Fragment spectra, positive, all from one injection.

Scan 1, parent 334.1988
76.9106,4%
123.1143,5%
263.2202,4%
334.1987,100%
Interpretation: Best ion formula, uncertain: C17H29NNaO4+. RT = 2741 s

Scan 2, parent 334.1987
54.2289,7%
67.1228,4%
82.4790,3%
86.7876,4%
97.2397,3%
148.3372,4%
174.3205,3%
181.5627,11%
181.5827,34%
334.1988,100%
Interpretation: Best ion formula, uncertain: C17H29NNaO4+. Another ion of the same compound would help confirm this. RT = 2521 s

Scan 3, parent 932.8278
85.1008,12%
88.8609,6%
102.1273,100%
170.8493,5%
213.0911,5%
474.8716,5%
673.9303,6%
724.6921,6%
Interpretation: Small ions: 102.1273 C6H16N+, 85.1008 C6H13+. RT = 2603 s

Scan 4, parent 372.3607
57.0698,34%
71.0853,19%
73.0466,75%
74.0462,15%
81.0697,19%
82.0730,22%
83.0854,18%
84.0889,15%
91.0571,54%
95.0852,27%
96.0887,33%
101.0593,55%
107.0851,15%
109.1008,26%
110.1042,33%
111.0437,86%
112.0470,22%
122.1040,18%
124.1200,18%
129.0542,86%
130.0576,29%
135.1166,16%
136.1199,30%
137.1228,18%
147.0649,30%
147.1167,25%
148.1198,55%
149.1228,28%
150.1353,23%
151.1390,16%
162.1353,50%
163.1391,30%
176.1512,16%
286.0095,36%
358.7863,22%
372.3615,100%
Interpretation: Small ions: 147.1167 C11H15+, 147.0649 C6H11O4+, 135.1166 C10H15+, 129.0542 C6H9O3+, 111.0437 C6H7O2+, 109.1008 C8H13+, 107.0851 C8H11+, 101.0593 C5H9O2+, 95.0852 C7H11+, 83.0854 C6H11+, 81.0697 C6H9+, 71.0853 C5H11+, 57.0698 C4H9+. RT = 2530 s

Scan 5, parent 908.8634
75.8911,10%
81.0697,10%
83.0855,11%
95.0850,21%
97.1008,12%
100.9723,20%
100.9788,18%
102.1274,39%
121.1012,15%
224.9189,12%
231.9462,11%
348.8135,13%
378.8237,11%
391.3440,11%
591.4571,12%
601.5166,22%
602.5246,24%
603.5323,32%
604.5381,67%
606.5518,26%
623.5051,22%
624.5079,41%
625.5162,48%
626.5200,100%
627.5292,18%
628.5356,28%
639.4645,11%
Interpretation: Best ion formula, uncertain: C57H114NO6+. RT = 2614 s

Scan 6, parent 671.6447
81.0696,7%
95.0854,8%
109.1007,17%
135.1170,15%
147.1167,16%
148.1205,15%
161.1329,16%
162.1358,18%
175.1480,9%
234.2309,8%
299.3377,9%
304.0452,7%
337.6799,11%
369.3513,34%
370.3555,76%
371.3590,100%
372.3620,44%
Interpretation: Small ions: 147.1167 C11H15+, 135.1170 C10H15+, 109.1007 C8H13+, 95.0854 C7H11+, 81.0696 C6H9+. RT = 2625 s

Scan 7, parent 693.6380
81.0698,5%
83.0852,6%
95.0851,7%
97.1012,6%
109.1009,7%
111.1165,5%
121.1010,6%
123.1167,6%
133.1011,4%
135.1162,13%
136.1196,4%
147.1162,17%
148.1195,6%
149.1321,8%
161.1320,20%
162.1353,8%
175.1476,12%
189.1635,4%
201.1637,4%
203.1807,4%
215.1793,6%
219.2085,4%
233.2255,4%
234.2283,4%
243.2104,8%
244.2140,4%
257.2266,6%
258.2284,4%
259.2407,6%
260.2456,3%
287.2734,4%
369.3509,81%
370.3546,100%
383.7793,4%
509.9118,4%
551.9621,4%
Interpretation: Small ions: 161.1320 C12H17+, 149.1321 C11H17+, 147.1162 C11H15+, 135.1162 C10H15+, 123.1167 C9H15+, 121.1010 C9H13+, 111.1165 C8H15+, 109.1009 C8H13+, 97.1012 C7H13+, 95.0851 C7H11+, 83.0852 C6H11+. RT = 2543 s

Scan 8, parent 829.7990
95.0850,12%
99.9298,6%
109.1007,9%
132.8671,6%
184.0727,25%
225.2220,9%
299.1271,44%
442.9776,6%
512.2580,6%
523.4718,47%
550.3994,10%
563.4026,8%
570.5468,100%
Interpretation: Small ions: 109.1007 C8H13+, 95.0850 C7H11+. RT = 2657 s

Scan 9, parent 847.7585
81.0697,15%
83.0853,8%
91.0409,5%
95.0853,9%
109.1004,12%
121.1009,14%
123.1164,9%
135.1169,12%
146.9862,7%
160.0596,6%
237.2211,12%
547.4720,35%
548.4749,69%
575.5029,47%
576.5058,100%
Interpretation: Best ion formula, uncertain: C53H100NO6+. What was isolated is the M+1 isotope of that ion. RT = 2416 s

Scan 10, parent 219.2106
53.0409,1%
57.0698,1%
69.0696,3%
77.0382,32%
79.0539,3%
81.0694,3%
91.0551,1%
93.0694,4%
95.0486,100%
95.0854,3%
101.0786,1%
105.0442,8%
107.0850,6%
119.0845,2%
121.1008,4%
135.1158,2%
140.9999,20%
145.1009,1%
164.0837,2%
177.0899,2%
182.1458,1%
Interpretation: Best ion formula, uncertain: C16H27+. The call may need more than this one scan. Some main peaks are unassigned, so the spectrum may be mixed. RT = 2485 s

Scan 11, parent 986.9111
85.1009,10% [C6H13+]
102.1274,100%
212.0902,5% [C10H14NO4+]
309.1512,7%
866.5628,6%
Interpretation: Best ion formula, uncertain: C63H120NO6+. (p = 0.89). RT = 2599 s

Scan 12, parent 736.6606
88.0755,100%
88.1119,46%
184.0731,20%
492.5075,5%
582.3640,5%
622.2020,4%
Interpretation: Small ions: 88.1119 C5H14N+, 88.0755 C4H10NO+. RT = 2532 s

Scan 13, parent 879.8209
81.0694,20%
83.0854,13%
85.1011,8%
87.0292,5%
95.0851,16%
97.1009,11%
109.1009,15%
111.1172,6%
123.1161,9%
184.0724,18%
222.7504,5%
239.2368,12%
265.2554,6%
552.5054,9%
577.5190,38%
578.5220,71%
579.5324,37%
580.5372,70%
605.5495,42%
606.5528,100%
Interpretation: Small ions: 123.1161 C9H15+, 109.1009 C8H13+, 97.1009 C7H13+, 95.0851 C7H11+, 85.1011 C6H13+, 83.0854 C6H11+, 81.0694 C6H9+. RT = 2677 s

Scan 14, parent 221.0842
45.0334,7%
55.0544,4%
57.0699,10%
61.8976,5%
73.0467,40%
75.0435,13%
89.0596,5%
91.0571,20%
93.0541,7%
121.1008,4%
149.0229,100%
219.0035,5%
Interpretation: Small ions: 93.0541 C3H9O3+, 75.0435 C3H7O2+, 57.0699 C4H9+, 45.0334 C2H5O+. RT = 2664 s

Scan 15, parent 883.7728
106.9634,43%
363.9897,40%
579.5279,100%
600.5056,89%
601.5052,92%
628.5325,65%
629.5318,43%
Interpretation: Best ion formula, uncertain: C55H104NaO6+. Some main peaks are unassigned, so the spectrum may be mixed. RT = 2686 s

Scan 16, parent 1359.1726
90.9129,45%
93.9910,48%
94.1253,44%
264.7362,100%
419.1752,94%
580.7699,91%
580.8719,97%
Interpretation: Composition C94H152NO4+; not identified further. Another ion of the same compound would help confirm this. Some main peaks are unassigned, so the spectrum may be mixed. RT = 2396 s

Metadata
Sample origin: Homo sapiens
Instrument: Orbitrap Eclipse
Material: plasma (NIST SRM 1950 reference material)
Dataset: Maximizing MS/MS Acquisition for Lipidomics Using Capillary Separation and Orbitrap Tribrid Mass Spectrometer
Keywords: lipidomics, nanoLC, tribrid instrument
